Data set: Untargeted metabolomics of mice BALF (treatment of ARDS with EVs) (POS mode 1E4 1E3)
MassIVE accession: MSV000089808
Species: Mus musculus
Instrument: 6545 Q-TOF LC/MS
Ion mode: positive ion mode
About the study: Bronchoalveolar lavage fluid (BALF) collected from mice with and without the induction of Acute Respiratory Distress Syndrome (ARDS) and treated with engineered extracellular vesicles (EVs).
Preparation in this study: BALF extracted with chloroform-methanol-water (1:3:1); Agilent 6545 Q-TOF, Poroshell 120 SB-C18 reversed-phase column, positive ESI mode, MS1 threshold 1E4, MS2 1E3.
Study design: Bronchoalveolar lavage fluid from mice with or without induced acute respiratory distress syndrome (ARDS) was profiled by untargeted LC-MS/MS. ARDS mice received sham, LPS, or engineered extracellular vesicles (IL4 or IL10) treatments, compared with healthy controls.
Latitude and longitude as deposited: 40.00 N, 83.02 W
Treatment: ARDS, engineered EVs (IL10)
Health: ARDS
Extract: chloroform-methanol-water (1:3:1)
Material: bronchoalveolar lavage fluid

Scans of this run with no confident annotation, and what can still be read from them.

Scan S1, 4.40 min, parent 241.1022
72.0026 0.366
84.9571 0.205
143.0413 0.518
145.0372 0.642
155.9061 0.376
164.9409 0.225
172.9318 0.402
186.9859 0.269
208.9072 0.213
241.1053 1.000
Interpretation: Not annotated.

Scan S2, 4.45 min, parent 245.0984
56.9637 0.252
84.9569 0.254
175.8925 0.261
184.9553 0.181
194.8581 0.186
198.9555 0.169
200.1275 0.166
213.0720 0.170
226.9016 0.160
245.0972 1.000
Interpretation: Precursor loses CH4O to 213.0720.

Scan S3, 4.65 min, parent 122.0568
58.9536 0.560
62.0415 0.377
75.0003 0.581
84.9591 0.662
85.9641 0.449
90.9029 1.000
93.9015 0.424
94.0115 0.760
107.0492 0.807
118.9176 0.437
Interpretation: Tentative composition C5H9NNaO+. This ion alone may not settle the call. Much of the strong signal is not assigned to this ion.

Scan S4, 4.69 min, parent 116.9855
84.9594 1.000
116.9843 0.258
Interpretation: Reads as inorganic or metal-containing ion. Confidence 0.80.

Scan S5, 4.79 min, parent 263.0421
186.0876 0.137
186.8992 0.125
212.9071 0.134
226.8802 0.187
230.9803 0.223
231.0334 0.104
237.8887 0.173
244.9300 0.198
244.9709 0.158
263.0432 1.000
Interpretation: Reads as inorganic or metal-containing ion. Confidence 0.65.

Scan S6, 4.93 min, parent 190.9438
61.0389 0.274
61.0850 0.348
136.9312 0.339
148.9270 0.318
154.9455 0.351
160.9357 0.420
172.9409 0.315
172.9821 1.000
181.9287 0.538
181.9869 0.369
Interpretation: Reads as inorganic or metal-containing ion. Confidence 0.65.

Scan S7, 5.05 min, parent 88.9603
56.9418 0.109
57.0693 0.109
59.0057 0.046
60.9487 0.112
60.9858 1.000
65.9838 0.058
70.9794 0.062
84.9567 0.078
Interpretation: Reads as inorganic or metal-containing ion. Confidence 0.80.

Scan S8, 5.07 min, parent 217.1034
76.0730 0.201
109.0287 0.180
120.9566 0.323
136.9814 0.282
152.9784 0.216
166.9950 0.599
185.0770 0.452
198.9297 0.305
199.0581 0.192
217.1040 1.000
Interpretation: Precursor loses CH4O to 185.0770.

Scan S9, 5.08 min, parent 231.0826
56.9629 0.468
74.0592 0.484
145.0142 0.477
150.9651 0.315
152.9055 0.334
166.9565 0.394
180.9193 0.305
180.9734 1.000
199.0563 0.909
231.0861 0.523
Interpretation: Precursor loses CH4O to 199.0563.

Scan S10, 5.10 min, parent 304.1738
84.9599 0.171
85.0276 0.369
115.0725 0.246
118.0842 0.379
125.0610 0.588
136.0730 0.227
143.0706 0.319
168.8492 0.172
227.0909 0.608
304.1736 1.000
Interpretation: Likely formula C14H25NO6 ([M+H]+, ion C14H26NO6+).

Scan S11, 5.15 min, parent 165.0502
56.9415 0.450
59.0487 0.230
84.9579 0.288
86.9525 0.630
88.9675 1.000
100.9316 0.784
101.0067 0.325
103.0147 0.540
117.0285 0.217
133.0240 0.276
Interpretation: Precursor loses CH4O to 133.0240.

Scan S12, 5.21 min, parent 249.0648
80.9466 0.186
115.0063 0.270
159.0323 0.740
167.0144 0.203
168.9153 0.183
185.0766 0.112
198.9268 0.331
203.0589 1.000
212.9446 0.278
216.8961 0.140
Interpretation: Tentative composition C7H13N4O4S+. Confidence 0.58.
Candidates for C7H12N4O4S [M+H]+, with the chance of each: 2-amino-3-methyl-3-sulfino-4-(triazol-1-yl)butanoic acid, CC(Cn1ccnn1)(C(N)C(=O)O)S(=O)O, p=0.38 | something else, p=0.62
Peak assignments: 203.0589: C6H11N4O2S+ | 167.0144: C6H5N3OS+• | 159.0323: C4H7N4OS+

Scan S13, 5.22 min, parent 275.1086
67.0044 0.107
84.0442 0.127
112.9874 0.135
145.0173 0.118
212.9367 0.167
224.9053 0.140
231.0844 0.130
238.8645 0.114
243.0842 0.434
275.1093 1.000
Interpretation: No confident match or formula.

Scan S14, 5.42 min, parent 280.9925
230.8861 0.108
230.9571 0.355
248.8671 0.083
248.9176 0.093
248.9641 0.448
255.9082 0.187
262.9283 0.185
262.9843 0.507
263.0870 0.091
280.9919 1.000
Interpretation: Reads as inorganic or metal-containing ion. This scan alone may not settle the call. Confidence 0.74.

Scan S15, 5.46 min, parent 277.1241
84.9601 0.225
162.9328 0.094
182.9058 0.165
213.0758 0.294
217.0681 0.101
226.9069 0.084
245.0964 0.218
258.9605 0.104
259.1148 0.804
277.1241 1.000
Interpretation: Precursor loses CH4O to 245.0964.

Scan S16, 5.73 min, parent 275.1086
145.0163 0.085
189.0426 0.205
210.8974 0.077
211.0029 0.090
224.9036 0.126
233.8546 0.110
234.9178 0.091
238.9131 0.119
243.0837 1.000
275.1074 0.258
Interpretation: Tentative formulas, best first: C16H19O2S+ 0.09.

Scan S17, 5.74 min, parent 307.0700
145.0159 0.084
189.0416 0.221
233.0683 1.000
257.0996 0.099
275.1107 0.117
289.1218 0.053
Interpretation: Precursor loses C2H2O3 to 233.0683. Tentative formulas, best first: C17H11N2O4+ 0.29.

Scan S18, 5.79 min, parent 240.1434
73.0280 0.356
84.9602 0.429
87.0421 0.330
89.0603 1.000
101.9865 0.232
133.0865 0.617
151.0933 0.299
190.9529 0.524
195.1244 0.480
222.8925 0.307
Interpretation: Tentative composition C9H22NO6+. This ion alone may not settle the call. Much of the strong signal is not assigned to this ion.

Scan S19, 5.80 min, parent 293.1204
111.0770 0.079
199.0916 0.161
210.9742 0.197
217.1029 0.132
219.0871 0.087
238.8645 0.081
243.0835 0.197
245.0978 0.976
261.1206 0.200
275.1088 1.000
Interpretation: Precursor loses H2O to 275.1088. Tentative formulas, best first: C16H21O3S+ 0.11.

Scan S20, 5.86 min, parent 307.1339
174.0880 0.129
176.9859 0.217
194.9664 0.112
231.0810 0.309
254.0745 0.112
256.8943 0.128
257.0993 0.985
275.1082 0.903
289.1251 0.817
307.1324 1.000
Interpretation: Precursor loses CH4O to 275.1082. Tentative formulas, best first: C17H23O3S+ 0.12.

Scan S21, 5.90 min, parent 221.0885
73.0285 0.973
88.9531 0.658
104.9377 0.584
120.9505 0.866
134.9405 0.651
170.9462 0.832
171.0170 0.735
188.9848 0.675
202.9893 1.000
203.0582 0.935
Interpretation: Unassigned.

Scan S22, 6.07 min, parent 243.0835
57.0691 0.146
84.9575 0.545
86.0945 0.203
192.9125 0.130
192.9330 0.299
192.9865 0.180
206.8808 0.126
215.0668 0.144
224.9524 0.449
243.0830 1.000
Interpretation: Unknown.

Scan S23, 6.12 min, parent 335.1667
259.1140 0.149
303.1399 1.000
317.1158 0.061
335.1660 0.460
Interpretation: Precursor loses CH4O to 303.1399. Tentative formulas, best first: C19H27O3S+ 0.45.

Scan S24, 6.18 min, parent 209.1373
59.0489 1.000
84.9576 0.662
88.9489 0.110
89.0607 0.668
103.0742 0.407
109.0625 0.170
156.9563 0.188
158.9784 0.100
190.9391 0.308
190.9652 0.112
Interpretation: Likely formula C9H20O5 ([M+H]+, ion C9H21O5+).

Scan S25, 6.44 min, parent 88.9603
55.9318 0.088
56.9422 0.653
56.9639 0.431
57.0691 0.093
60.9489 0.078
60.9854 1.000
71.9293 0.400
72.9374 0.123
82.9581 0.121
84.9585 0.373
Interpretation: Reads as inorganic or metal-containing ion. Confidence 0.80.

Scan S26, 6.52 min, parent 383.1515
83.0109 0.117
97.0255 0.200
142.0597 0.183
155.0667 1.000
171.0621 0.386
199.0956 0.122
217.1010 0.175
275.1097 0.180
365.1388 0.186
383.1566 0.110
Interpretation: Precursor loses H2O to 365.1388.

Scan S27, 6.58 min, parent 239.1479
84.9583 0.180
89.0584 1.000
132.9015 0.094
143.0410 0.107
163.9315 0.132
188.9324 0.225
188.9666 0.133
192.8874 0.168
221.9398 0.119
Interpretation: Composition C10H23O6+; not identified further. This scan alone may not settle the call. Much of the strong signal is not assigned to this ion.

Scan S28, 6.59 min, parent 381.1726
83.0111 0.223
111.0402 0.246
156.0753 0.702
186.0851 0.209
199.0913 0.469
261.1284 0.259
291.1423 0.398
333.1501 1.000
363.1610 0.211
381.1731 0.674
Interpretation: Precursor loses H2O to 363.1610.

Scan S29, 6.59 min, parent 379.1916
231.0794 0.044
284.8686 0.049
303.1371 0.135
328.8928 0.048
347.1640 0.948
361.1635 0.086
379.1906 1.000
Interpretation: Tentative composition C22H24FN4O+. Confidence 0.59.
Peak assignments: 379.1906: precursor | 347.1640: C21H20FN4+ | 231.0794: C17H11O+

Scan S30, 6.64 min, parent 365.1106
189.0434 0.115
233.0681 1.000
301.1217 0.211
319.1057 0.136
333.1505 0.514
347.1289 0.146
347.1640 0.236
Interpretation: Precursor loses CH2O2 to 319.1057, C5H8O4 to 233.0681.
